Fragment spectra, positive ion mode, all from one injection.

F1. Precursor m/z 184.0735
51.0256 : 3; 60.0811 : 9 C3H10N+ protonated trimethylamine; 86.0965 : 32 C5H12N+ loss of H3PO4; 101.9499 : 19; 119.9601 : 6; 125.0000 : 24 C2H6O4P+ loss of C3H9N; 125.0096 : 4; 184.0735 : 100 C5H15NO4P+ (precursor)
Assignment: Likely Phosphocholine, C[N+](C)(C)CCOP(=O)([O-])O (C5H15NO4P, [M]+). Eluted at 1958 s.
Candidates for C5H14NO4P [M]+, with the chance of each: Phosphocholine, C[N+](C)(C)CCOP(=O)([O-])O 0.82 | something else 0.18

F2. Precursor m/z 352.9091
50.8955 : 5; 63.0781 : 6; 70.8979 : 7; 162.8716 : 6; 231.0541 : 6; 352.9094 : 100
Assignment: Likely inorganic or metal-containing ion. Eluted at 1573 s.

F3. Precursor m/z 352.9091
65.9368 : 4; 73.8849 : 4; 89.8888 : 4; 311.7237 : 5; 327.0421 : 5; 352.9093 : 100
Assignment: Likely inorganic or metal-containing ion. Eluted at 1519 s.

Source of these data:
Acquired on: Q Exactive HF
Preparation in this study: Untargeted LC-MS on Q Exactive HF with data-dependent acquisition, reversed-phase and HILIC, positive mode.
Study design: Study of how the MYC co-factor Host Cell Factor-1 contributes to MYC-driven gene expression in a B cell lymphoma model using loss and gain of function.
Run type: pooled QC
Method: HILIC, positive mode, DDA
Data set: Metabolomics Workbench ST001429 - GNPS MYC regulates ribosome biogenesis and mitochondrial gene expression programs through its interaction with Host Cell Factor-1
Keywords: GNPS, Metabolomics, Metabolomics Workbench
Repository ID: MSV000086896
